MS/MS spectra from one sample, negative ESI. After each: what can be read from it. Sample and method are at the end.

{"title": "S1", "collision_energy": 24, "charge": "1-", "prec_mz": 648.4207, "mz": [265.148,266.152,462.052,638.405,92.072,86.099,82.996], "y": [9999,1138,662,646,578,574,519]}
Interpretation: Not annotated. Retention time: 291 s.

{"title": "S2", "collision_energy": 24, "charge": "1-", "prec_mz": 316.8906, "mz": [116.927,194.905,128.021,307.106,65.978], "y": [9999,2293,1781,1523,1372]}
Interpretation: Reads as inorganic or metal-containing ion. Estimated probability 0.65. Retention time: 292 s.

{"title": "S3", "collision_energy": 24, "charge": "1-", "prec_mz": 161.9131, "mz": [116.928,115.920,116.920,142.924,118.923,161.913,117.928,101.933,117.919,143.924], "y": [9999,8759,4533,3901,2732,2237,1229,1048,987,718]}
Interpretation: Reads as inorganic or metal-containing ion. Estimated probability 0.80. Retention time: 292 s.

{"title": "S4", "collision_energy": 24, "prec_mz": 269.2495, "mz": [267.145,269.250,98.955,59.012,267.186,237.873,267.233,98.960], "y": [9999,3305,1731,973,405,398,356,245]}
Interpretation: Composition C17H33O2-; not identified further. A better scan would help confirm this. Some main peaks are unassigned, so the spectrum may be mixed. The spectrum may be mixed. Retention time: 293 s.

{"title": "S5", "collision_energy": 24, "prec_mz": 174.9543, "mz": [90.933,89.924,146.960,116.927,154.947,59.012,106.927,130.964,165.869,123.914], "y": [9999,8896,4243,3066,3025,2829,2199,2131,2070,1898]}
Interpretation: Reads as inorganic or metal-containing ion. Estimated probability 0.80. Retention time: 293 s.

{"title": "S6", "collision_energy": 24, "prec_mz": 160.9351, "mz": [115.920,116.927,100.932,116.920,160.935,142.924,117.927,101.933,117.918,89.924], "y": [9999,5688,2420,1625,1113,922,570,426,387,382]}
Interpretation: Reads as inorganic or metal-containing ion. Estimated probability 0.80. Retention time: 293 s.

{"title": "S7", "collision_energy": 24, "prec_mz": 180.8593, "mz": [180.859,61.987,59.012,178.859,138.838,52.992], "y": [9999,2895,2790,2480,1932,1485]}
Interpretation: Reads as inorganic or metal-containing ion. Estimated probability 0.65. Retention time: 293 s.

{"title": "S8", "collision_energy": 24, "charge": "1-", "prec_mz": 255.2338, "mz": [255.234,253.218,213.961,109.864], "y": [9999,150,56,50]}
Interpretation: Likely formula C16H32O2 ([M-H]-, ion C16H31O2-). Retention time: 295 s.

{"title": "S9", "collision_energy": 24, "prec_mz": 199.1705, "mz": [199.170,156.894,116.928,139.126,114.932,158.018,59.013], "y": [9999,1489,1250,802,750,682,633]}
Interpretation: Best ion formula, uncertain: C12H23O2-. A better scan would help confirm this. Retention time: 295 s.

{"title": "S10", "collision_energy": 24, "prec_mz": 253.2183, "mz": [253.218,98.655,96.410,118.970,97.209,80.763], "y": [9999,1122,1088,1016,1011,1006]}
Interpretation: Best ion formula, uncertain: C16H29O2-. A better scan would help confirm this. Retention time: 296 s.

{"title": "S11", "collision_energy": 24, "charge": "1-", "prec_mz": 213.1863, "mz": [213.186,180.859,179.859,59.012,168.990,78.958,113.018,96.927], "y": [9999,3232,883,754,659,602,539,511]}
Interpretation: Reads as inorganic or metal-containing ion. A better scan would help confirm this. Estimated probability 0.78. Retention time: 298 s.

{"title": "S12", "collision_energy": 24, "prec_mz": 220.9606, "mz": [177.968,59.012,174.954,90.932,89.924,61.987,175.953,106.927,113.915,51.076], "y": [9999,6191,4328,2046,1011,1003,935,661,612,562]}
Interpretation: Reads as inorganic or metal-containing ion. Estimated probability 0.80. Retention time: 298 s.

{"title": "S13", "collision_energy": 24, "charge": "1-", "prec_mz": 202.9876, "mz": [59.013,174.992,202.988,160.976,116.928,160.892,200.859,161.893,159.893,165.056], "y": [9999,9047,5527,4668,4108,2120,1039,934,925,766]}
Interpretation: Mass differences fit CO to 174.992, C2H2O to 160.976. Retention time: 298 s.

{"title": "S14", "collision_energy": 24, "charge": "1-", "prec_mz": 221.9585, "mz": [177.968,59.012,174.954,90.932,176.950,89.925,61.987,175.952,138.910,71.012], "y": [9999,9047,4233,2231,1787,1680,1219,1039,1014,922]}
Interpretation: Reads as inorganic or metal-containing ion. Estimated probability 0.80. Retention time: 303 s.

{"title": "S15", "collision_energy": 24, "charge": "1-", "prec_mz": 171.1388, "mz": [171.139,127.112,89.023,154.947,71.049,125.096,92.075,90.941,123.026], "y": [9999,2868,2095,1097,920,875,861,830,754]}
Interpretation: Best ion formula, uncertain: C10H19O2-. A better scan would help confirm this. The spectrum may be mixed. Retention time: 303 s.

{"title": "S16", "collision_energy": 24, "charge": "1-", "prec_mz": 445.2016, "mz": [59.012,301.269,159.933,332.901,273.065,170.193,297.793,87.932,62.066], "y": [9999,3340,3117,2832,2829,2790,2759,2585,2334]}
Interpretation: Unassigned. Retention time: 304 s.

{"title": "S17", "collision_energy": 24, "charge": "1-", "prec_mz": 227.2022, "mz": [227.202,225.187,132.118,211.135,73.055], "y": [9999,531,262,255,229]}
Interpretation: Best ion formula, uncertain: C14H27O2-. Retention time: 305 s.

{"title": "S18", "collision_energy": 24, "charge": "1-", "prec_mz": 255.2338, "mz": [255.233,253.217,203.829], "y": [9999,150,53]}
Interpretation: Composition C16H31O2-; not identified further. A better scan would help confirm this. Retention time: 305 s.

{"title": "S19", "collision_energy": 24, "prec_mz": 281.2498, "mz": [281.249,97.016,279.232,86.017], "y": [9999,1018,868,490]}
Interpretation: Best ion formula, uncertain: C18H33O2-. A better scan would help confirm this. Retention time: 306 s.

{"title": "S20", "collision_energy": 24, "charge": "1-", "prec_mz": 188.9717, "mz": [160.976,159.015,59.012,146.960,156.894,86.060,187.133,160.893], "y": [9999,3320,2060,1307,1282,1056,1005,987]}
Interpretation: Mass differences fit CO to 160.976, C2H2O to 146.960. Retention time: 307 s.

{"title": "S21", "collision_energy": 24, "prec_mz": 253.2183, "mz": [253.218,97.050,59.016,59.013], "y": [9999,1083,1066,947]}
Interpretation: Best ion formula, uncertain: C16H29O2-. Retention time: 307 s.

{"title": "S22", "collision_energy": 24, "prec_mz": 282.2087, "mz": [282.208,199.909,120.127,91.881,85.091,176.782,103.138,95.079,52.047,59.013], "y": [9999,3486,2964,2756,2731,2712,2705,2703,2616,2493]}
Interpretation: Composition C16H28NO3-; not identified further. A better scan would help confirm this. Retention time: 308 s.

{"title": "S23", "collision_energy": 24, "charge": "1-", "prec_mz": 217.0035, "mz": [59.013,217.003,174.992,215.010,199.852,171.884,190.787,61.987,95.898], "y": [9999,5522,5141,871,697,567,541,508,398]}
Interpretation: Mass differences fit C2H2O to 174.992. Tentative formulas, best first: C4H11O6P2- (54% of fragment height). The first would be C4H12O6P2 as [M-H]-. Assuming C4H11O6P2-: main product ions: 174.992 C2H9O5P2-, 59.013 C2H3O2-. Retention time: 310 s.

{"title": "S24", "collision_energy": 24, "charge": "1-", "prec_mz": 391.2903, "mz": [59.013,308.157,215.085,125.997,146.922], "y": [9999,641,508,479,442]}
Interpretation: Tentative formulas, best first: C21H43O4S- (76% of fragment height). Retention time: 313 s.

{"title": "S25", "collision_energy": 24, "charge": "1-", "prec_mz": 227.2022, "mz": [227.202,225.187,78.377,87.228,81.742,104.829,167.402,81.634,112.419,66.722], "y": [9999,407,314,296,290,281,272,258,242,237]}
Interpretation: Composition C14H27O2-; not identified further. A better scan would help confirm this. Retention time: 315 s.

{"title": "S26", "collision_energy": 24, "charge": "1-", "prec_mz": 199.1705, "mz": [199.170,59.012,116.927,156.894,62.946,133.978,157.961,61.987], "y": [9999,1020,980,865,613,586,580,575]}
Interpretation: Composition C12H23O2-; not identified further. A better scan would help confirm this. Retention time: 317 s.

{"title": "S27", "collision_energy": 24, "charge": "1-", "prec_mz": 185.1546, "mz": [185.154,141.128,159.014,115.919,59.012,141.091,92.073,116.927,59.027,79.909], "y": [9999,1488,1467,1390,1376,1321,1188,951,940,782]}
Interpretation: Best ion formula, uncertain: C11H21O2-. A better scan would help confirm this. Retention time: 317 s.

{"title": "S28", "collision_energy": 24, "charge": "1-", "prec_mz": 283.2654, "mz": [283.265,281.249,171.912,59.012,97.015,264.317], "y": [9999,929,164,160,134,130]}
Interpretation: Likely formula C18H36O2 ([M-H]-, ion C18H35O2-). Retention time: 318 s.

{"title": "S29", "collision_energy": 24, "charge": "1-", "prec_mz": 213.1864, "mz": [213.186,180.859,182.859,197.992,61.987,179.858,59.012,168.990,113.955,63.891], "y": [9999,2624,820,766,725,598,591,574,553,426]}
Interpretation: Composition C13H25O2-; not identified further. A better scan would help confirm this. Retention time: 319 s.

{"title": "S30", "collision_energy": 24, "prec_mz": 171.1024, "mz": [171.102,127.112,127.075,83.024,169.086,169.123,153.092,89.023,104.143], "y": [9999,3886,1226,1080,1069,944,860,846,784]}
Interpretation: Mass differences fit CO2 to 127.112. Tentative formulas, best first: C9H15O3- (57% of fragment height). Assuming C9H15O3-: assigned ions: 153.092 C9H13O2-, 127.112 C8H15O-, 127.075 C7H11O2-. The spectrum may be mixed. Retention time: 321 s.

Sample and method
Organism or sample type: Homo sapiens
MS platform: Thermo Q Exactive Orbitrap
Material: cultured cells
Strain: K562
Genotype: IFITM3 overexpression
Run details: chromatography: Reversed phase; ACQUITY UPLC HSS T3 (150 x 2.1mm,1.8um); group: K562 Oe-IFITM3
Title: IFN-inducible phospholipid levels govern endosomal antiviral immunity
